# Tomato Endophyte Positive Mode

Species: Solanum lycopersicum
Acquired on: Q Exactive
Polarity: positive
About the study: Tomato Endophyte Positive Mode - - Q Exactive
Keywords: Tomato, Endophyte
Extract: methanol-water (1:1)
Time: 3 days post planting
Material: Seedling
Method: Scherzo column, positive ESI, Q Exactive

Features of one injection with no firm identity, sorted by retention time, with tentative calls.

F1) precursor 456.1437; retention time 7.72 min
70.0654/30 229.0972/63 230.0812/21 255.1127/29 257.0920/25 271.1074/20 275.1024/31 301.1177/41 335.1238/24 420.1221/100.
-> Neutral losses: 2 H2O to 420.1221. Low-mass fragments fit 70.0654 C4H8N+. Ranked ion formulas (unconfirmed): C19H26N3O8S+ (100% of fragment height). Top candidate: [M+H]+ of C19H25N3O8S. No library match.

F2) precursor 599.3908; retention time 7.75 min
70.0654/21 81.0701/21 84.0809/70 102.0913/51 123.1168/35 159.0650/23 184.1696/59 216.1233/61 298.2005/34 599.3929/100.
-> Fragments: 216.1233 C10H18NO4+, 184.1696 C11H22NO+, 84.0809 C5H10N+. Ion formula probably C31H55N2O9+.

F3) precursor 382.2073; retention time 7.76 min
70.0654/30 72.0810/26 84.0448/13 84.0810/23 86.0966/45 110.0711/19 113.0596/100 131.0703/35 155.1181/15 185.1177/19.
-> Low-mass fragments fit 155.1181 C8H15N2O+, 131.0703 C6H11O3+, 113.0596 C6H9O2+, 110.0711 C5H8N3+, 86.0966 C5H12N+, 84.0810 C5H10N+, 72.0810 C4H10N+, 70.0654 C4H8N+. No formula scored well. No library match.

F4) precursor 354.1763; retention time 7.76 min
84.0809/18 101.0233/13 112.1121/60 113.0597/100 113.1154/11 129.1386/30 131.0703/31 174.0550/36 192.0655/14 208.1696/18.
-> Low-mass fragments fit 131.0703 C6H11O3+, 129.1386 C7H17N2+, 113.0597 C6H9O2+, 112.1121 C7H14N+, 101.0233 C4H5O3+, 84.0809 C5H10N+. No formula scored well. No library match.

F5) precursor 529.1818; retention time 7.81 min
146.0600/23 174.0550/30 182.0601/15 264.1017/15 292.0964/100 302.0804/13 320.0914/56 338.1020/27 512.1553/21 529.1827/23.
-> Neutral losses: NH3 to 512.1553. Ranked ion formulas (unconfirmed): C26H29N2O10+ (100% of fragment height); C18H33N4O12S+ (100% of fragment height). Top candidate: [M+NH4]+ of C26H25NO10. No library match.

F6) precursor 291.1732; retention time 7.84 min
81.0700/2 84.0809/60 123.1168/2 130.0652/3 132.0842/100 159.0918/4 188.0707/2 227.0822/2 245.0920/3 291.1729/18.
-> Ion C13H27N2O3S+, likely [M+H]+ of C13H26N2O3S; structure open. A better scan would help confirm this.

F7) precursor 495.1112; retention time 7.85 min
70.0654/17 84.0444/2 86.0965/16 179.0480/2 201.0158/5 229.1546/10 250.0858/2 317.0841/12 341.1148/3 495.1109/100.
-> Low-mass fragments fit 86.0965 C5H12N+, 84.0444 C4H6NO+, 70.0654 C4H8N+. No formula scored well. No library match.

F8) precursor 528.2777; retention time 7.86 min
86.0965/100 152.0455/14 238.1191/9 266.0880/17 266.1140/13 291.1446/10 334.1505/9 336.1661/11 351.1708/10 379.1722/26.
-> Ion formula probably C26H42NO10+. A better scan would help confirm this.

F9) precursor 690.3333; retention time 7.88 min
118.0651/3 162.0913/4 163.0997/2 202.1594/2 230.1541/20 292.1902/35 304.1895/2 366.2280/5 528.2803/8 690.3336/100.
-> Neutral losses: C6H10O5 to 528.2803, C12H20O10 to 366.2280. Ranked ion formulas (unconfirmed): C32H52NO15+ (100% of fragment height). If C32H52NO15+: fragments: 528.2803 C26H42NO10+, 366.2280 C20H32NO5+, 292.1902 C17H26NO3+, 230.1541 C15H20NO+, 202.1594 C14H20N+, 162.0913 C10H12NO+. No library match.

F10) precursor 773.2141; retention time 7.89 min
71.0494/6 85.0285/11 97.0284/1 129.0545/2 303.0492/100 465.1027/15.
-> Peaks explained: 465.1027 C21H21O12+, 303.0492 C15H11O7+. Ion C33H41O21+, likely [M+H]+ of C33H40O21; structure open. Class: Flavonoids.
Candidates for C33H40O21 [M+H]+, with the chance of each: CC1OC(OC2C(Oc3c(-c4ccc(O)c(O)c4)oc4cc(OC5OC(CO)C(O)C(O)C5O)cc(O)c4c3=O)OC(CO)C(O)C2O)C(O)C(O)C1O 0.08 | CC1OC(OCC2OC(Oc3c(-c4ccc(O)cc4)oc4cc(O)c(OC5OC(CO)C(O)C(O)C5O)c(O)c4c3=O)C(O)C(O)C2O)C(O)C(O)C1O 0.04 | CC1OC(OCC2OC(Oc3cc(O)c4c(=O)c(OC5OC(CO)C(O)C(O)C5O)c(-c5ccc(O)c(O)c5)oc4c3)C(O)C(O)C2O)C(O)C(O)C1O 0.03 | not listed 0.85

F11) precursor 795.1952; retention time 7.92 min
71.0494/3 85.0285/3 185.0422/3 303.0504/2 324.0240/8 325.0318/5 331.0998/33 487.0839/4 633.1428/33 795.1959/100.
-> Neutral losses: C6H10O5 to 633.1428. Ion C33H40NaO21+, likely [M+Na]+ of C33H40O21; structure open.
Candidates for C33H40O21 [M+Na]+, with the chance of each: quercetin 3-rutinoside-7-galactoside, CC1OC(OCC2OC(Oc3c(-c4ccc(O)c(O)c4)oc4cc(OC5OC(CO)C(O)C(O)C5O)cc(O)c4c3=O)C(O)C(O)C2O)C(O)C(O)C1O 0.15 | CC1OC(Oc2cc(O)c3c(=O)c(OC4OC(CO)C(O)C(O)C4O)c(-c4ccc(O)c(O)c4)oc3c2)C(O)C(O)C1OC1OC(CO)C(O)C(O)C1O 0.06 | not listed 0.79

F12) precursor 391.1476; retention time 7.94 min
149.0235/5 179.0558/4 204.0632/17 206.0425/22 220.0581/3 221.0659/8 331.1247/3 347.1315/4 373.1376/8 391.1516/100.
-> Neutral losses: H2O to 373.1376. No formula scored well. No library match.

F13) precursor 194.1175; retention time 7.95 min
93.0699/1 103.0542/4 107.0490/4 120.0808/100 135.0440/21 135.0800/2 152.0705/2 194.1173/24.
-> Neutral losses: C3H9N to 135.0440. Assigned ions: 135.0440 C8H7O2+, 120.0808 C8H10N+. Tentatively Ethyl L-phenylalanate, CCOC(=O)C(N)Cc1ccccc1 (C11H15NO2, [M+H]+).
Candidates for C11H15NO2 [M+H]+, with the chance of each: Ethyl L-phenylalanate, CCOC(=O)C(N)Cc1ccccc1 0.62 | not listed 0.38

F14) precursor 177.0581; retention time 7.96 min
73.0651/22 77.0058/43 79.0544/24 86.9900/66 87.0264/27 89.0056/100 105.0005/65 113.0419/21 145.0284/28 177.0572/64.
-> Neutral losses: CH2O2 + H2O to 113.0419. Ion formula probably C7H13O3S+. This spectrum alone may not be enough to confirm it.

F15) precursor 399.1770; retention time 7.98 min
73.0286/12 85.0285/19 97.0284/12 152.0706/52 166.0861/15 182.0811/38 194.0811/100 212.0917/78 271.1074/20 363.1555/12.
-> Neutral losses: 2 H2O to 363.1555. Ion formula probably C18H27N2O8+. This ion alone may not settle the call.
